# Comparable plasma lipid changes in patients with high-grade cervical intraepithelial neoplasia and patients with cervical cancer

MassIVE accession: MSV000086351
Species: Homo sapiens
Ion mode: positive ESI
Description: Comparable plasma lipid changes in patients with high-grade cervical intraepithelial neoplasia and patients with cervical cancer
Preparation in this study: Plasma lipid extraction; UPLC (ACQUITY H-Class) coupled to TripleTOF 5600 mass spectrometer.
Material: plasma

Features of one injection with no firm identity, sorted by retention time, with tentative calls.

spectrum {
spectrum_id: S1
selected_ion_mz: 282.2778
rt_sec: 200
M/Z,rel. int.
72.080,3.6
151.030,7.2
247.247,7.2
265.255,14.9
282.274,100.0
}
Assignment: Tentative composition C18H36NO+. A better scan would help confirm this.

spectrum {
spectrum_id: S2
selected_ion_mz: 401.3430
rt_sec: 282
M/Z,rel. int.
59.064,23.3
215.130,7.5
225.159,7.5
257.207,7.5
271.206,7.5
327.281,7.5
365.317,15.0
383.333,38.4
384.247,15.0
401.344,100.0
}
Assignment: Tentative composition C27H45O2+.

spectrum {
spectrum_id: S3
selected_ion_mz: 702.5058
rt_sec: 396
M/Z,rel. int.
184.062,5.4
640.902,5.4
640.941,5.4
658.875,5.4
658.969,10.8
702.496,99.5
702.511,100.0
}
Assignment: Tentative composition C38H73NO8P+. A better scan would help confirm this.

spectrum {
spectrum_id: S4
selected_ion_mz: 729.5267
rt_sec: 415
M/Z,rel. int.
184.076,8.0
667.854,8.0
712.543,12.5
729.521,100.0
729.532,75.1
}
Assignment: Tentative composition C40H75NO8P+. The selected precursor is its M+1 isotope peak.

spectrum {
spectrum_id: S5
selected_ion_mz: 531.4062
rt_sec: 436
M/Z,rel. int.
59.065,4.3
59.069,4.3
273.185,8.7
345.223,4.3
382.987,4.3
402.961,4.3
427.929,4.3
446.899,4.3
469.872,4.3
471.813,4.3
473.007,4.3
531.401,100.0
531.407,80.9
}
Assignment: Tentative composition C30H59O5S+. A better scan would help confirm this.

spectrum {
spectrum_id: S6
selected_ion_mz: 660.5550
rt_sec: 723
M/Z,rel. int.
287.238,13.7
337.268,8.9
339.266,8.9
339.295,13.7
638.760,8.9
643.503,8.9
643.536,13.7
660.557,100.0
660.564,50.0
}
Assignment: Tentative composition C41H74NO5+.

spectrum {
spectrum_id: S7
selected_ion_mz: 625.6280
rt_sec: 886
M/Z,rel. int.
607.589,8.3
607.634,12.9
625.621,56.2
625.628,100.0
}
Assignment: Reads as inorganic or metal-containing ion. Confidence 0.65.

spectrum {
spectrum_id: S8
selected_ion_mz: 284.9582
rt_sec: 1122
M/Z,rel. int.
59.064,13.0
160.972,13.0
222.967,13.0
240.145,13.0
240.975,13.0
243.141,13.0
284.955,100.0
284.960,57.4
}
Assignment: Tentative composition C6H13Cl3O4P+.
